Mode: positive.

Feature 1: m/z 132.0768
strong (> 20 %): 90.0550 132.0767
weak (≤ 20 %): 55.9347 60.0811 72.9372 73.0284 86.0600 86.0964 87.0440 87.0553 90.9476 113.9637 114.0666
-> Tentatively Creatine, CN(CC(=O)O)C(=N)N (C4H9N3O2, [M+H]+). Likely class: Carboxylic acids and derivatives. Eluted at 121 s.
Peak formulas, by exact mass: 60.0811 C3H10N+ loss of CN2O2; 73.0284 C3H5O2+ loss of CH5N3; 87.0553 C3H7N2O+ loss of CH3NO; 90.0550 C3H8NO2+ loss of CH2N2; 132.0767 precursor
Structure candidates for C4H9N3O2 [M+H]+, most likely first: Creatine, CN(CC(=O)O)C(=N)N, p=0.62; 2-carbamimidamidopropanoic acid, CC(NC(=N)N)C(=O)O, p=0.05; none of these, p=0.33

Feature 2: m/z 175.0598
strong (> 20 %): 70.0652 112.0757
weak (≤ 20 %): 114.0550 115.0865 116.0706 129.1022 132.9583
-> Small ions: 112.0757 C6H10NO+, 70.0652 C4H8N+. Possible markers: 70.0652 (proline immonium). No formula scored well. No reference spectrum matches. Eluted at 126 s.

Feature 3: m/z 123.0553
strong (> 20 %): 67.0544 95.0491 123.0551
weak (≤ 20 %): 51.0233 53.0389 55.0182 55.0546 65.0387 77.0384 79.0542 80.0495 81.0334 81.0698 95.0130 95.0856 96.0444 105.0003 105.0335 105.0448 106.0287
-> The ion is C6H7N2O+. Likely class: Pyridines and derivatives. Eluted at 126 s.
Peak formulas, by exact mass: 53.0389 C4H5+ loss of C2H2N2O; 55.0182 C3H3O+ loss of C3H4N2; 65.0387 C5H5+ loss of CH2N2O; 67.0544 C5H7+ loss of CN2O; 80.0495 C5H6N+ loss of HNCO; 81.0334 C5H5O+ loss of CH2N2; 96.0444 C5H6NO+ loss of HCN; 105.0448 C6H5N2+ loss of H2O; 106.0287 C6H4NO+ loss of NH3; 123.0551 precursor

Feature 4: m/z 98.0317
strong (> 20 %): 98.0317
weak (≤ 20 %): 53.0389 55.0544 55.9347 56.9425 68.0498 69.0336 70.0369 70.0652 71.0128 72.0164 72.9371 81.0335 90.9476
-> Mass differences fit CO to 70.0369. No formula scored well. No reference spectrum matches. Eluted at 127 s.

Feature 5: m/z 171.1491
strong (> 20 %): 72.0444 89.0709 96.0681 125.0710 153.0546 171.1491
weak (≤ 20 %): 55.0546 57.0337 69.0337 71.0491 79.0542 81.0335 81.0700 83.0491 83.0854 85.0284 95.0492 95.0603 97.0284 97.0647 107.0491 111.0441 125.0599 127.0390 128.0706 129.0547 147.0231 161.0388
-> C9H19N2O+; most likely C9H18N2O as [M+H]+. No structure assigned. Eluted at 130 s.
Peak formulas, by exact mass: 55.0546 C4H7+ loss of C5H12N2O; 57.0337 C3H5O+ loss of C6H14N2; 69.0337 C4H5O+ loss of C5H14N2; 71.0491 C4H7O+ loss of C5H12N2; 72.0444 C3H6NO+ loss of C6H13N; 79.0542 C6H7+ loss of C3H12N2O; 81.0335 C5H5O+ loss of C4H14N2; 81.0700 C6H9+ loss of C3H10N2O; 83.0491 C5H7O+ loss of C4H12N2; 83.0854 C6H11+ loss of C3H8N2O; 89.0709 C3H9N2O+ loss of C6H10; 97.0647 C6H9O+ loss of C3H10N2; 171.1491 precursor
Structure candidates for C9H18N2O [M+H]+, most likely first: 3-Cyclohexyl-1,1-dimethylurea, CN(C)C(=O)NC1CCCCC1, p=0.18; none of these, p=0.82

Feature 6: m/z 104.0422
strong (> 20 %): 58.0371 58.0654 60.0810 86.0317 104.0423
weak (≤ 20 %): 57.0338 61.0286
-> Best ion formula, uncertain: C4H7O3+. What was isolated is the M+1 isotope of that ion. Eluted at 134 s.

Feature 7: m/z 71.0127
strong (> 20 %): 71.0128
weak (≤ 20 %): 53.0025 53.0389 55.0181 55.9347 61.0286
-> The ion is C3H3O2+. This ion alone may not settle the call. Eluted at 135 s.

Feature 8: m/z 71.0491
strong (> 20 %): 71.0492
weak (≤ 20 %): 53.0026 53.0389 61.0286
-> Best ion formula, uncertain: C4H7O+. Eluted at 135 s.
Peak formulas, by exact mass: 53.0389 C4H5+ loss of H2O; 71.0492 precursor
Structure candidates for C4H8O2 [M+H-H2O]+, most likely first: Ethyl acetate, CCOC(C)=O, p=0.18; butyrate, CCCC(=O)O, p=0.05; 4-Hydroxy-2-butanone, CC(=O)CCO, p=0.04; isobutanoate, CC(C)C(=O)O, p=0.03; none of these, p=0.70

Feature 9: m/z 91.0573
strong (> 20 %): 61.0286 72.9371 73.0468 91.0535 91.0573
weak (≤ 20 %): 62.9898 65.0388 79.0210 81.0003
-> Mass differences fit H2O to 73.0468. No formula scored well. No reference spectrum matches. Eluted at 135 s.

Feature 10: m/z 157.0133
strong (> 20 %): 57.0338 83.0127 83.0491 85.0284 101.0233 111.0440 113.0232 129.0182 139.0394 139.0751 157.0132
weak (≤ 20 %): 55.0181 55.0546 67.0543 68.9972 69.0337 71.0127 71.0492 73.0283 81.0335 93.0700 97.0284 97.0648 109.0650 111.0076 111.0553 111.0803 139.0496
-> Best ion formula, uncertain: C6H5O5+. Eluted at 139 s.
Peak formulas, by exact mass: 55.0181 C3H3O+ loss of C3H2O4; 57.0338 C3H5O+ loss of C3O4; 68.9972 C3HO2+ loss of C3H4O3; 69.0337 C4H5O+ loss of C2O4; 71.0127 C3H3O2+ loss of C3H2O3; 73.0283 C3H5O2+ loss of C3O3; 83.0127 C4H3O2+ loss of C2H2O3; 85.0284 C4H5O2+ loss of C2O3; 101.0233 C4H5O3+ loss of C2O2; 111.0076 C5H3O3+ loss of CH2O2; 113.0232 C5H5O3+ loss of CO2; 129.0182 C5H5O4+ loss of CO; 157.0132 precursor

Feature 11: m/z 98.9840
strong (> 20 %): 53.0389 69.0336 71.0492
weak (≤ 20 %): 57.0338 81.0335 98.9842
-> No formula scored well. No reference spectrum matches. Eluted at 143 s.

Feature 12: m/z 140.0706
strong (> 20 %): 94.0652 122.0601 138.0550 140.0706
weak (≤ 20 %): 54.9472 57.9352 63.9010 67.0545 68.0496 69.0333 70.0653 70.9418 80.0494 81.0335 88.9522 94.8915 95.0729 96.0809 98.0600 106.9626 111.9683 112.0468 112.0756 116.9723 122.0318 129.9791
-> The ion is C7H10NO2+. Eluted at 143 s.

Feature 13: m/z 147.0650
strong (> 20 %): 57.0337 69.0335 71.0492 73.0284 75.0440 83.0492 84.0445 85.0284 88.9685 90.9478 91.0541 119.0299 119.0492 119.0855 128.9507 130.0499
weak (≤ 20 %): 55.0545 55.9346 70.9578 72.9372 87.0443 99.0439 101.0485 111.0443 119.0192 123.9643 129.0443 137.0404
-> The ion is C6H11O4+. A better scan would help confirm this. Eluted at 146 s.

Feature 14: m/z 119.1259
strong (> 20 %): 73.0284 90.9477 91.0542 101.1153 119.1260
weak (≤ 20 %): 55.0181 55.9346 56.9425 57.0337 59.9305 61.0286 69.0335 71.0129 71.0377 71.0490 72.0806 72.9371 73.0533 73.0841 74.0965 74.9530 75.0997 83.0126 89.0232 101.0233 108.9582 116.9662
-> Best ion formula, uncertain: C6H16NO+. What was isolated is the M+1 isotope of that ion. Eluted at 147 s.

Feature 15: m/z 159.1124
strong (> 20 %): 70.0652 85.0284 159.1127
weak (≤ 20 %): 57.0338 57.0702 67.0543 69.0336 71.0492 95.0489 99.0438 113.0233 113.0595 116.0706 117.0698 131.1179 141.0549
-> C7H15N2O2+; most likely C7H14N2O2 as [M+H]+. No structure assigned. Eluted at 149 s.
Peak formulas, by exact mass: 69.0336 C4H5O+ loss of C3H10N2O; 70.0652 C4H8N+ loss of C3H7NO2; 85.0284 C4H5O2+ loss of C3H10N2; 113.0595 C6H9O2+ loss of CH6N2; 131.1179 C6H15N2O+ loss of CO; 159.1127 precursor

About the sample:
Organism: Homo sapiens
Material: breast milk
Method: LC-MS/MS positive, data-dependent MS2 setting IE1
Project: Metabolomic Profiling of Biological Reference Materials using a Multi-Platform High Resolution Mass Spectrometric Approach
Keywords: Metabolomics, Biofluid
MassIVE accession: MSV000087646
